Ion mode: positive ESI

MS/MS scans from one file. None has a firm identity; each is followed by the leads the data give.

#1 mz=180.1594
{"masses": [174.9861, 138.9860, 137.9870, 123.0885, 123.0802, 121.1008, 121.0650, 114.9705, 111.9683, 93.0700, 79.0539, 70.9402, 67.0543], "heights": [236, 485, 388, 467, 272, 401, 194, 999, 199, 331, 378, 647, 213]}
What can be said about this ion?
No confident match or formula.

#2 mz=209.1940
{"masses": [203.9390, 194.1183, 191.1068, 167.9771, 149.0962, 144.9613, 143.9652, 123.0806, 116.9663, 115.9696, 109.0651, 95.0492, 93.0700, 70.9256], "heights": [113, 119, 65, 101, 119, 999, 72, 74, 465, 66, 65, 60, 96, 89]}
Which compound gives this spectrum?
No annotation.

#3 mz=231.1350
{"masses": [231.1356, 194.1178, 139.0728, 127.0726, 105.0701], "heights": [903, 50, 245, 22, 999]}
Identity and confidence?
[M+H]+ of C11H14N6; best candidate, uncertain: 2-N-[(2-methylphenyl)methyl]-1,3,5-triazine-2,4,6-triamine, Cc1ccccc1CNc1nc(N)nc(N)n1. Class: Benzene and substituted derivatives.
Structure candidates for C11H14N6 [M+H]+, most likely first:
- 2-N-[(2-methylphenyl)methyl]-1,3,5-triazine-2,4,6-triamine, Cc1ccccc1CNc1nc(N)nc(N)n1: 0.51
- 2-N-[(4-methylphenyl)methyl]-1,3,5-triazine-2,4,6-triamine, Cc1ccc(CNc2nc(N)nc(N)n2)cc1: 0.04
- not listed: 0.45

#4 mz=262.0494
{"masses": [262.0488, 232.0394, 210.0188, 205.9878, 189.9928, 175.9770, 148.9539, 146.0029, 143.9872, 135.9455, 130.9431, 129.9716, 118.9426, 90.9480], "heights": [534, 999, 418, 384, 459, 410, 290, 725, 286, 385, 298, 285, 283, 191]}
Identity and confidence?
Reads as inorganic or metal-containing ion.

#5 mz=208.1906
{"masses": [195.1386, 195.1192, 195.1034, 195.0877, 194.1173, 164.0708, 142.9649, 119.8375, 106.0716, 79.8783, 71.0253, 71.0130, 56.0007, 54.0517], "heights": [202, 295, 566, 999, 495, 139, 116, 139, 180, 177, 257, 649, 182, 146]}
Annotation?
Not annotated.

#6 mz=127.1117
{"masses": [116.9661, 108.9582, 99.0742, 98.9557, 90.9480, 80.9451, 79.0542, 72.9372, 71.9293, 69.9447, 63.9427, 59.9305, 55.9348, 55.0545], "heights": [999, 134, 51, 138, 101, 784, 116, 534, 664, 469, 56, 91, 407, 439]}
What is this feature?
Likely formula C8H14O ([M+H]+, ion C8H15O+). Much of the strong signal is not assigned to this ion.

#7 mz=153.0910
{"masses": [153.0912, 135.1170, 135.0807, 111.0804, 109.1013, 107.0856, 97.0648, 95.0857, 93.0699, 81.0699, 79.0543, 69.0700, 67.0544, 57.0339], "heights": [490, 741, 589, 95, 547, 999, 978, 522, 730, 197, 218, 260, 86, 107], "ann": ["C9H13O2+ (precursor)", "", "C9H11O+ (H2O lost)", "C7H11O+ (C2H2O lost)", "C8H13+ (CO2 lost)", "C8H11+ (CH2O2 lost)", "C6H9O+ (C3H4O lost)", "C7H11+ (C2H2O2 lost)", "C7H9+ (C2H4O2 lost)", "C6H9+ (C3H4O2 lost)", "C6H7+ (C3H6O2 lost)", "C5H9+ (C4H4O2 lost)", "C5H7+ (C4H6O2 lost)", "C3H5O+ (C6H8O lost)"]}
What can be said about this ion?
Likely formula C9H12O2 ([M+H]+, ion C9H13O2+).
Structure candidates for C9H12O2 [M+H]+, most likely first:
- 2-Propenyl 2,4-hexadienoate, C=CCOC(=O)C=CC=CC: 0.07
- [(2Z,4Z)-hepta-2,4,6-trienyl] acetate, C=CC=CC=CCOC(C)=O: 0.04
- not listed: 0.89

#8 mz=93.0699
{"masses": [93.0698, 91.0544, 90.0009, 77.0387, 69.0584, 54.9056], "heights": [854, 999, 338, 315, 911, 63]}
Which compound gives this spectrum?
The ion is C7H9+.

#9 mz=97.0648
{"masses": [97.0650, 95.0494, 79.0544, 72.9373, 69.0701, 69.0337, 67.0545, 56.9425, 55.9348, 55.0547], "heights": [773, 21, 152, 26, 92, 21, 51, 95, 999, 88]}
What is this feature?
Likely formula C6H8O ([M+H]+, ion C6H9O+). Much of the strong signal is not assigned to this ion.

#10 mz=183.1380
{"masses": [177.9567, 165.1277, 155.9749, 132.9587, 125.0962, 113.9638, 111.0805, 111.0440, 105.0336, 95.0858, 85.0648, 81.0700, 57.0339, 55.0547], "heights": [230, 237, 305, 245, 999, 681, 341, 398, 519, 391, 488, 360, 523, 493], "ann": ["", "C11H17O+ (H2O lost)", "", "", "C8H13O+ (C3H6O lost)", "", "C7H11O+ (C4H8O lost)", "C6H7O2+ (C5H12 lost)", "", "C7H11+ (C4H8O2 lost)", "C5H9O+ (C6H10O lost)", "C6H9+", "C3H5O+", "C4H7+"]}
Annotation?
Likely formula C11H18O2 ([M+H]+, ion C11H19O2+).
Structure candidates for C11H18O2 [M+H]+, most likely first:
- Allyl cyclohexaneacetate, C=CCOC(=O)CC1CCCCC1: 0.19
- undeca-3,5,7-triene-2,9-diol, CCC(O)C=CC=CC=CC(C)O: 0.05
- 8-hydroxyundeca-4,6-dien-3-one, CCCC(O)C=CC=CC(=O)CC: 0.04
- not listed: 0.72

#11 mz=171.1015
{"masses": [171.0999, 153.0915, 148.9770, 125.1122, 125.0963, 107.0854, 97.0649, 93.0698, 89.0711, 83.0855, 79.0543, 72.0446, 57.0337, 55.0546], "heights": [285, 357, 377, 902, 507, 794, 222, 245, 999, 409, 484, 864, 667, 218], "ann": ["C9H15O3+ (precursor)", "C9H13O2+ (H2O lost)", "", "", "C8H13O+ (CH2O2 lost)", "C8H11+ (CH2O2 + H2O lost)", "C6H9O+ (C3H6O2 lost)", "C7H9+ (C2H6O3 lost)", "", "C6H11+ (C3H4O3 lost)", "C6H7+ (C3H8O3 lost)", "", "C3H5O+", "C4H7+"]}
Identity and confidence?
Likely formula C9H14O3 ([M+H]+, ion C9H15O3+).

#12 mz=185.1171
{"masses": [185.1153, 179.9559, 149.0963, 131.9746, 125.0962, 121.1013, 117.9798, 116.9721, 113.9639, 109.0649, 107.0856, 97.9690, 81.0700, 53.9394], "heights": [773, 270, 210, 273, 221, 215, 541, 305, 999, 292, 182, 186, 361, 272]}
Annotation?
Losses from the precursor: 2 H2O to 149.0963, C2H4O2 to 125.0962, CH2O2 + H2O to 121.1013. Fragments with one fitting formula: 125.0962 C8H13O+, 121.1013 C9H13+, 109.0649 C7H9O+, 107.0856 C8H11+, 81.0700 C6H9+.

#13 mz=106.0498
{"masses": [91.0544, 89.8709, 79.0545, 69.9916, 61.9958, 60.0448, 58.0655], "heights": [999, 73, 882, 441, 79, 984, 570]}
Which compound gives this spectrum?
The ion is C3H8NO3+. Much of the strong signal is not assigned to this ion.

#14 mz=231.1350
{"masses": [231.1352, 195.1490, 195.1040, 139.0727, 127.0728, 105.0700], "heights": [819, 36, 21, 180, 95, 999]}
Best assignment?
[M+H]+ of C11H14N6; best candidate, uncertain: 2-N-[(2-methylphenyl)methyl]-1,3,5-triazine-2,4,6-triamine, Cc1ccccc1CNc1nc(N)nc(N)n1. Class: Benzene and substituted derivatives.
Structure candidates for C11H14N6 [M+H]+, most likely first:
- 2-N-[(2-methylphenyl)methyl]-1,3,5-triazine-2,4,6-triamine, Cc1ccccc1CNc1nc(N)nc(N)n1: 0.51
- 2-N-[(4-methylphenyl)methyl]-1,3,5-triazine-2,4,6-triamine, Cc1ccc(CNc2nc(N)nc(N)n2)cc1: 0.04
- not listed: 0.45

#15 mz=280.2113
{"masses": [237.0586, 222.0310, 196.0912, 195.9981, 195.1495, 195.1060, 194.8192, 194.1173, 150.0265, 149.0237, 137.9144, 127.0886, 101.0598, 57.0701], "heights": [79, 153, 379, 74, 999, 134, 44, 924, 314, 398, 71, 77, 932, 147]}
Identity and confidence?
Fragments with one fitting formula: 57.0701 C4H9+.

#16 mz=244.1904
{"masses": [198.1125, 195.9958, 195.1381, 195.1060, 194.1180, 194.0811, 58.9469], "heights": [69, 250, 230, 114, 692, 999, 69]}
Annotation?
Best ion formula, uncertain: C13H26NO3+. Much of the strong signal is not assigned to this ion.

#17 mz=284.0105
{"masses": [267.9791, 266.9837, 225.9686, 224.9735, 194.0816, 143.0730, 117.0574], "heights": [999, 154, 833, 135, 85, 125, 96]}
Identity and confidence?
Reads as inorganic or metal-containing ion.

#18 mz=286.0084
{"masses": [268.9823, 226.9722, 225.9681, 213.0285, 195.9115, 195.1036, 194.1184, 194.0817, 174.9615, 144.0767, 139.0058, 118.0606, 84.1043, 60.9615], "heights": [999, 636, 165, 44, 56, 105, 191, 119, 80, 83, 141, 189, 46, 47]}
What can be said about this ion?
Losses from the precursor: NH3 to 268.9823.

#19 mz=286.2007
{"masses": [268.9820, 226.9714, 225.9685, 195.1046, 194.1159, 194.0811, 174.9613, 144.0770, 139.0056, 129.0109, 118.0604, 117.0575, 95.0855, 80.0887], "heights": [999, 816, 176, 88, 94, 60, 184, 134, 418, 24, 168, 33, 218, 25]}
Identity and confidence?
Fragments with one fitting formula: 95.0855 C7H11+.

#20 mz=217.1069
{"masses": [217.1073, 199.0966, 195.1378, 195.0704, 194.1188, 173.0810, 155.0704, 129.0700, 129.0545, 111.0443, 101.0599, 89.0597, 83.0494, 55.0546], "heights": [603, 48, 47, 42, 79, 805, 999, 38, 106, 756, 202, 186, 261, 107], "ann": ["C10H17O5+ (precursor)", "C10H15O4+ (H2O lost)", "", "", "", "C8H13O4+ (C2H4O lost)", "C8H11O3+ (C2H6O2 lost)", "", "C6H9O3+ (C4H8O2 lost)", "C6H7O2+", "C5H9O2+", "C4H9O2+", "C5H7O+", "C4H7+"]}
Annotation?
[M+H]+ of C10H16O5; best candidate, uncertain: Lactone G (AA-DEG), O=C1CCCCC(=O)OCCOCCO1.
Structure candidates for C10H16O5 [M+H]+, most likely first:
- Lactone G (AA-DEG), O=C1CCCCC(=O)OCCOCCO1: 0.61
- not listed: 0.39

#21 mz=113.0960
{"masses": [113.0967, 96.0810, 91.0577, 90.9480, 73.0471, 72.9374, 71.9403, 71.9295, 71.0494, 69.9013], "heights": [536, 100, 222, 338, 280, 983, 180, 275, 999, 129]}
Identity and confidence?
Best ion formula, uncertain: C7H13O+. Much of the strong signal is not assigned to this ion.

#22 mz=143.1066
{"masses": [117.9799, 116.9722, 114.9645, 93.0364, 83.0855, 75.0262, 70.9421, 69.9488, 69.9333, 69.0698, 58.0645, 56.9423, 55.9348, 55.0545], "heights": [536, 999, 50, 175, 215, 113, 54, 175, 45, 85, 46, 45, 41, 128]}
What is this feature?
Likely formula C8H14O2 ([M+H]+, ion C8H15O2+). Much of the strong signal is not assigned to this ion.

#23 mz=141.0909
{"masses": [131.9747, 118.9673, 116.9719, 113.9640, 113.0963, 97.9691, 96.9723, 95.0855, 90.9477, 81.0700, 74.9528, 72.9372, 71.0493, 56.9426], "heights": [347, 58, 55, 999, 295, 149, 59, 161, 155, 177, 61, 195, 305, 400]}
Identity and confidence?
Likely formula C8H12O2 ([M+H]+, ion C8H13O2+). Much of the strong signal is not assigned to this ion.

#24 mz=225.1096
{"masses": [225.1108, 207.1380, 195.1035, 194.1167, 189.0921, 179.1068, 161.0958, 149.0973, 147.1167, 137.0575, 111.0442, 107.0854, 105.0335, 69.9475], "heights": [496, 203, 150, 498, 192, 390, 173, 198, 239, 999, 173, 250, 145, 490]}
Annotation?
Best ion formula, uncertain: C10H18NaO4+.

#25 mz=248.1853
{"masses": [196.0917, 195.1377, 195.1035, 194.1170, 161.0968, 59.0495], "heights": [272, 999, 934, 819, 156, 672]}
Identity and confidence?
Likely formula C12H22O4 ([M+NH4]+, ion C12H26NO4+). Much of the strong signal is not assigned to this ion.

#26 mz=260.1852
{"masses": [233.7610, 213.9219, 196.0904, 195.9971, 195.9123, 195.1372, 195.1030, 194.1185, 124.9589, 122.0695, 85.0284, 71.0282, 69.9476, 66.0901], "heights": [47, 58, 102, 128, 74, 769, 436, 999, 47, 79, 99, 296, 285, 92], "ann": ["", "", "", "", "", "C12H19O2+ (CH7NO2 lost)", "", "C11H16NO2+ (C2H10O2 lost)", "", "", "C4H5O2+", "", "", ""]}
What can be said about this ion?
Best ion formula, uncertain: C13H26NO4+.

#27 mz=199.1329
{"masses": [149.0965, 139.1123, 135.1172, 121.1011, 113.0598, 107.0856, 99.0442, 97.0649, 93.0699, 81.0702, 79.0543, 74.0965, 71.0492, 69.0701], "heights": [999, 489, 389, 879, 522, 802, 574, 437, 712, 634, 374, 768, 675, 895], "ann": ["C10H13O+ (CH6O2 lost)", "C9H15O+ (C2H4O2 lost)", "C10H15+ (CH2O2 + H2O lost)", "C9H13+ (C2H6O3 lost)", "C6H9O2+ (C5H10O lost)", "C8H11+ (C3H8O3 lost)", "C5H7O2+", "C6H9O+", "C7H9+", "C6H9+", "C6H7+", "", "C4H7O+", "C5H9+"]}
Identity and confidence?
Likely formula C11H18O3 ([M+H]+, ion C11H19O3+).

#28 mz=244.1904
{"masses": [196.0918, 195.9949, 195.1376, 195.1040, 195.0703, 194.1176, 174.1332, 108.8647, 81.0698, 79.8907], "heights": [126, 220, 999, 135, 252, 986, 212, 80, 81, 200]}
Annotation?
[M+NH4]+ of C13H22O3; best candidate, uncertain: Methyl dihydrojasmonate, CCCCCC1C(=O)CCC1CC(=O)OC. Much of the strong signal is not assigned to this ion.

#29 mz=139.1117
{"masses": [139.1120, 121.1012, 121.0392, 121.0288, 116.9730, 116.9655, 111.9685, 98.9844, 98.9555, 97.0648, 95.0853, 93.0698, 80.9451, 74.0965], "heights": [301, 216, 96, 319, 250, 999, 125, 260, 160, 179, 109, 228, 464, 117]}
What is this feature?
Best ion formula, uncertain: C9H15O+. Much of the strong signal is not assigned to this ion.
